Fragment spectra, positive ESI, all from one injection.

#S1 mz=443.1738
254.0917 [100] [C14H12N3O2+] 266.0918 [16] [C15H12N3O2+] 286.0636 [12] [C14H12N3O2S+] 255.0946 [11] 312.0794 [7] [C16H14N3O2S+] 253.0834 [5] 322.1548 [5] [C19H20N3O2+] 226.0974 [4] 191.0697 [3] 112.0506 [3]
Annotation: C22H27N4O4S+; most likely C22H26N4O4S as [M+H]+. No structure assigned. (p = 0.76). Retention time: 7.9 min.
Candidates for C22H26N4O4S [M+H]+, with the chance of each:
- 0.11 C=CC(C)(C)c1[nH]c2ccccc2c1C(SCC(N)C(=O)O)C1NC(=O)C(=C)NC1=O (in silico)
- 0.89 none of these

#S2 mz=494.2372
279.1371 [100] 297.1476 [83] [C19H21O3+] 107.0493 [62] [C7H7O+] 133.0645 [49] [C9H9O+] 311.0533 [32] 237.0910 [25] [C16H13O2+] 280.1401 [18] 261.1279 [16] [C19H17O+] 251.1045 [14] 223.0745 [11] [C15H11O2+]
Annotation: C25H36NO9+; most likely C25H32O9 as [M+NH4]+. No structure assigned. (p = 0.97). Retention time: 8.0 min.
Candidates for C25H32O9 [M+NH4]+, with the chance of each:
- 0.30 O=C(CCc1ccc(O)cc1)CC(CCc1ccc(O)cc1)OC1OC(CO)C(O)C(O)C1O
- 0.70 none of these

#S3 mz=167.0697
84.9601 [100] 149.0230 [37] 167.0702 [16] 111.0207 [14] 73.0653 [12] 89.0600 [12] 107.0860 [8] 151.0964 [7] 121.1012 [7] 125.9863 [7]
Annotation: C9H11O3+; most likely C9H10O3 as [M+H]+. No structure assigned. Some main peaks are unassigned, so the spectrum may be mixed. Retention time: 7.8 min.

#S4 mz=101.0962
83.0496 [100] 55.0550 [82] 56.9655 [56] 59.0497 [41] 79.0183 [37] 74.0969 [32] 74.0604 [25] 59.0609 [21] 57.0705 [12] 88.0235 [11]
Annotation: Ion formula probably C6H13O+. A better scan would help confirm this. Some main peaks are unassigned, so the spectrum may be mixed. Retention time: 7.8 min.

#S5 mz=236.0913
120.0808 [100] [C8H10N+] 159.0647 [80] [C7H11O4+ loss of C5H3N] 167.0558 [43] 101.0599 [38] [C5H9O2+] 69.0704 [31] [C5H9+] 201.1120 [12] 219.1005 [12] 165.0912 [10] [C10H13O2+ loss of C2HNO2] 190.0872 [10] [C11H12NO2+ loss of CH2O2] 187.0750 [10]
Annotation: C12H14NO4+; most likely C12H13NO4 as [M+H]+. No structure assigned. (p = 0.88). Retention time: 7.8 min.

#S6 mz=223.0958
149.0230 [100] [C8H5O3+ loss of C4H10O] 177.0543 [12] [C10H9O3+ loss of C2H6O] 150.0264 [5] 208.0362 [3] 190.0257 [2] 113.9637 [1] 163.0384 [1] 141.9585 [1]
Annotation: Tentatively Diethyl phthalate, CCOC(=O)c1ccccc1C(=O)OCC (C12H14O4, [M+H]+). (p = 0.54). Retention time: 8.0 min.
Candidates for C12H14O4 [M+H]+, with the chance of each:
- 0.54 Diethyl phthalate, CCOC(=O)c1ccccc1C(=O)OCC
- 0.46 none of these

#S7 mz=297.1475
241.0853 [100] [C15H13O3+ loss of C4H8] 136.0755 [36] 297.1474 [24] [precursor] 242.0896 [13] 107.0493 [6] [C7H7O+] 149.0224 [6] [C8H5O3+] 137.0790 [6] 279.1365 [5] 237.0905 [5] [C16H13O2+ loss of C3H8O] 133.0644 [5] [C9H9O+]
Annotation: C19H21O3+; most likely C19H20O3 as [M+H]+. No structure assigned. (p = 0.87). Retention time: 8.0 min.

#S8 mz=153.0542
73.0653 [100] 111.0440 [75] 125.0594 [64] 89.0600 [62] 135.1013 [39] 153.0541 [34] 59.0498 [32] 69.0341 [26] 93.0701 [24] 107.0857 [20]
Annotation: Ion formula C8H9O3+; adduct and structure open. Retention time: 7.9 min.

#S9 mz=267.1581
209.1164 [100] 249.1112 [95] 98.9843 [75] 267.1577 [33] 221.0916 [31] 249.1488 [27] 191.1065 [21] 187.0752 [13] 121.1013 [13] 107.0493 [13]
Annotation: Ion formula C15H23O4+; adduct and structure open. Retention time: 7.9 min.

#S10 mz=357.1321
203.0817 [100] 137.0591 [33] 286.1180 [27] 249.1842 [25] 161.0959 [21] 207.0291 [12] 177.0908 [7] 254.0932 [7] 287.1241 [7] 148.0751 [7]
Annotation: Ion formula C20H21O6+; adduct and structure open. A better scan would help confirm this. Some main peaks are unassigned, so the spectrum may be mixed. Retention time: 8.0 min.

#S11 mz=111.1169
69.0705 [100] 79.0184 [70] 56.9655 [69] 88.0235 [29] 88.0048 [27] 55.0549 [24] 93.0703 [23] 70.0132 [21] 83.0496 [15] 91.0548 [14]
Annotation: Ion formula probably C8H15+. A better scan would help confirm this. Some main peaks are unassigned, so the spectrum may be mixed. Retention time: 7.8 min.

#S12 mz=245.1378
165.0543 [100] [C9H9O3+ loss of C3H12O2] 193.0493 [62] 111.0443 [27] [C6H7O2+] 93.0702 [22] [C7H9+] 125.0959 [21] [C8H13O+] 245.1385 [20] [precursor] 211.0595 [19] 101.0602 [17] [C5H9O2+] 97.1016 [17] [C7H13+] 121.0650 [14] [C8H9O+]
Annotation: Ion formula probably C12H21O5+. (p = 0.63). Retention time: 7.8 min.

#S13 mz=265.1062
245.1163 [100] 205.0851 [96] [C12H13O3+ loss of C2H4O2] 135.0439 [90] [C8H7O2+] 107.0492 [82] [C7H7O+] 127.0321 [68] 186.1057 [65] 79.0547 [63] [C6H7+] 243.1012 [63] 205.1337 [34] 60.0814 [30]
Annotation: Ion formula C14H17O5+; adduct and structure open. (p = 0.99). Retention time: 7.8 min.

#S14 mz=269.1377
209.1168 [100] [C12H17O3+ loss of C2H4O2] 83.0861 [86] [C6H11+] 157.0860 [56] [C8H13O3+] 111.0805 [48] [C7H11O+] 55.0549 [26] [C4H7+] 250.1159 [24] 175.0972 [22] [C8H15O4+ loss of C6H6O] 149.0231 [21] 139.0752 [20] [C8H11O2+] 69.0706 [8] [C5H9+]
Annotation: C14H21O5+; most likely C14H20O5 as [M+H]+. No structure assigned. (p = 0.86). Retention time: 7.9 min.

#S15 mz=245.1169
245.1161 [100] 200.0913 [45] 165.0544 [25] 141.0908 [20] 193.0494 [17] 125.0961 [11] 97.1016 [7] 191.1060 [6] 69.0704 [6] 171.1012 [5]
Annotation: Ion formula probably C15H17O3+. May be an in-source fragment. Retention time: 7.9 min.

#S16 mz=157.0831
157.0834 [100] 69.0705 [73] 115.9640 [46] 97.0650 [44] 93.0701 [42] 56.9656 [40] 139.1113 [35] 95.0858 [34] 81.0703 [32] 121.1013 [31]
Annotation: Ion formula probably C6H14NaO3+. A better scan would help confirm this. Some main peaks are unassigned, so the spectrum may be mixed. Retention time: 8.0 min.

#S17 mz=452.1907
316.1296 [100] [C18H20O5+•] 167.0702 [33] [C9H11O3+] 317.1330 [19] 273.0750 [16] [C15H13O5+] 137.0595 [8] [C8H9O2+] 345.1313 [3] 151.0754 [3] 328.1286 [2] 184.0730 [2] 274.0788 [2]
Annotation: Ion formula probably C22H30NO9+. This ion alone may not settle the call. (p = 0.85). Retention time: 7.9 min.

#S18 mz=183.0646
113.9637 [100] 95.0494 [61] [C6H7O+ loss of C3H4O3] 123.0439 [43] [C7H7O2+ loss of C2H4O2] 155.0698 [25] [C8H11O3+ loss of CO] 141.9583 [23] 140.0465 [18] [C7H8O3+•] 98.9844 [11] 131.9739 [8] 183.0652 [7] [precursor] 159.9687 [6]
Annotation: C9H11O4+; most likely C9H10O4 as [M+H]+. No structure assigned. Class: Phenols. (p = 0.99). Retention time: 7.9 min.
Candidates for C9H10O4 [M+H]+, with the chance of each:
- 0.38 Syringaldehyde, COc1cc(C=O)cc(OC)c1O
- 0.62 none of these

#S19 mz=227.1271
167.0699 [100] [C9H11O3+ loss of C3H8O] 163.9398 [85] 109.1013 [83] [C8H13+] 114.0913 [62] 227.1279 [49] [precursor] 151.1117 [46] [C10H15O+ loss of C2H4O3] 125.0960 [39] [C8H13O+] 141.0909 [34] [C8H13O2+ loss of C4H6O2] 123.0803 [34] [C8H11O+] 106.0652 [33]
Annotation: Ion formula C12H19O4+; adduct and structure open. A better scan would help confirm this. (p = 0.96). Retention time: 7.9 min.
Candidates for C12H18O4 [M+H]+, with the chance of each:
- 0.08 C#CCOC(=O)CCCCCCCC(=O)O (in silico)
- 0.04 [(2E,6E)-8-acetyloxyocta-2,6-dienyl] acetate, CC(=O)OCC=CCCC=CCOC(C)=O
- 0.88 none of these

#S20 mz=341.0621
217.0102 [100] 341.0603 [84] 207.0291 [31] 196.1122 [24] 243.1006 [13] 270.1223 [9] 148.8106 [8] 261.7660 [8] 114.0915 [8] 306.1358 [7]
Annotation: Low-mass fragments fit 114.0915 C6H12NO+. Retention time: 8.0 min.

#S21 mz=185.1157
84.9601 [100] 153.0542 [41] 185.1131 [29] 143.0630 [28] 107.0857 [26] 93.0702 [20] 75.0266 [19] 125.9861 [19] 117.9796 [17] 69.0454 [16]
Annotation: Ion formula probably C10H17O3+. A better scan would help confirm this. Some main peaks are unassigned, so the spectrum may be mixed. Retention time: 8.0 min.

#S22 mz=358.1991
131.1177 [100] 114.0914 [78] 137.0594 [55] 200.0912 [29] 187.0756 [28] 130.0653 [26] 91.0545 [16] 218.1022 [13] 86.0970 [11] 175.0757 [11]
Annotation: Low-mass fragments fit 131.1177 C6H15N2O+, 130.0653 C9H8N+, 114.0914 C6H12NO+, 91.0545 C7H7+, 86.0970 C5H12N+. Commonly read as 130.0653 (indole methylene), 91.0545 (benzyl or tropylium), though other structures fit. Retention time: 7.8 min.

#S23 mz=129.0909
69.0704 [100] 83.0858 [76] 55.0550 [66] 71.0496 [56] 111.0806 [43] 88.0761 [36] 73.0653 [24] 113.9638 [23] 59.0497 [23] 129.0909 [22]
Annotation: Neutral losses: H2O to 111.0806, CH2O2 to 83.0858, C2H4O2 to 69.0704. Low-mass fragments fit 111.0806 C7H11O+, 88.0761 C4H10NO+, 83.0858 C6H11+, 73.0653 C4H9O+, 71.0496 C4H7O+, 69.0704 C5H9+, 59.0497 C3H7O+. Retention time: 7.8 min.

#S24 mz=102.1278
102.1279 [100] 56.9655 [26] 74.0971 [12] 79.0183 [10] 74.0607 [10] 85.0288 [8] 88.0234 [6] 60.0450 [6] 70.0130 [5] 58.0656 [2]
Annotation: Ion formula probably C6H16N+. Retention time: 8.0 min.

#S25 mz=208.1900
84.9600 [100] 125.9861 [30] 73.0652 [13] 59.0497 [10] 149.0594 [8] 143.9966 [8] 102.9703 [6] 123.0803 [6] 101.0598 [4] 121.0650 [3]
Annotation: Ion formula probably C10H26NO3+. A better scan would help confirm this. Some main peaks are unassigned, so the spectrum may be mixed. Retention time: 7.8 min.

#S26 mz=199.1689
69.0704 [100] [C5H9+] 111.1169 [40] [C8H15+ loss of C4H8O2] 74.0970 [25] 140.0463 [20] 128.9506 [11] 96.9612 [11] 135.9449 [10] 114.9717 [9] 83.0860 [8] [C6H11+] 55.0549 [6] [C4H7+]
Annotation: C12H23O2+; most likely C12H22O2 as [M+H]+. No structure assigned. (p = 0.88). Retention time: 7.8 min.

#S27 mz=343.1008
121.0647 [100] [C8H9O+] 181.0490 [85] [C9H9O4+] 83.0609 [40] 205.1334 [22] 207.0287 [17] [C10H7O5+] 204.1260 [15] 163.0753 [13] [C10H11O2+] 98.9845 [6] 122.0679 [5] 81.0339 [5] [C5H5O+]
Annotation: Ion formula probably C15H19O9+. (p = 0.81). Retention time: 7.8 min.
Candidates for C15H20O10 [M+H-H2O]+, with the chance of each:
- 0.21 COc1cc(C(=O)OCC2OC(O)C(O)C(O)C2O)cc(OC)c1O
- 0.04 Benzoic acid + 1O, 2MeO, O-Hex, COc1cc(C(=O)OC2OC(CO)C(O)C(O)C2O)cc(OC)c1O
- 0.03 COc1cc(C(=O)OCC(O)C(O)C(O)C(O)C=O)cc(OC)c1O (in silico)
- 0.72 none of these

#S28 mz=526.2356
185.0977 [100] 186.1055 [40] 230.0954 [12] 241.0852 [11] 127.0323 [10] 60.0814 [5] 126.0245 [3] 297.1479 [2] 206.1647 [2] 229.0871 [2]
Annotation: Formula candidates: C28H36N3O5S+ 0.39. Retention time: 7.9 min.

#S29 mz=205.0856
149.0230 [100] [C8H5O3+ loss of C4H8] 87.0444 [14] [C4H7O2+] 57.0705 [11] [C4H9+] 163.9400 [7] 205.0855 [6] [precursor] 145.0644 [5] [C10H9O+ loss of C2H4O2] 188.0692 [4] 150.0266 [3] 101.0598 [3] 145.9295 [2]
Annotation: Tentatively Monobutyl phthalate, CCCCOC(=O)c1ccccc1C(=O)O (C12H14O4, [M+H-H2O]+). (p = 0.65). Retention time: 7.8 min.
Candidates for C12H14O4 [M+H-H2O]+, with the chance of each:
- 0.65 Monobutyl phthalate, CCCCOC(=O)c1ccccc1C(=O)O
- 0.35 none of these

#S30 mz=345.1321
313.1066 [100] [C18H17O5+ loss of CH4O] 98.9843 [30] 137.0597 [18] [C8H9O2+] 295.0950 [15] 121.0648 [14] [C8H9O+] 314.1103 [14] 243.1015 [13] [C15H15O3+] 75.0264 [13] 131.0487 [13] [C9H7O+] 191.0694 [12] [C11H11O3+]
Annotation: C19H21O6+; most likely C19H20O6 as [M+H]+. No structure assigned. (p = 0.73). Retention time: 8.0 min.

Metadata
Listed for the study as a whole: Bacteria, Fungi
Instrument: Q Exactive Plus
Study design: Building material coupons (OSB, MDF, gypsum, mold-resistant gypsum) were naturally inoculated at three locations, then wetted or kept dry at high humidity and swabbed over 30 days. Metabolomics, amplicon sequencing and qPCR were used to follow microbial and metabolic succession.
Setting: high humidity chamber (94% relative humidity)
Material: building material coupon swab
Data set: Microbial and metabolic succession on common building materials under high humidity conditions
Tags: metabolomics, built environment
Repository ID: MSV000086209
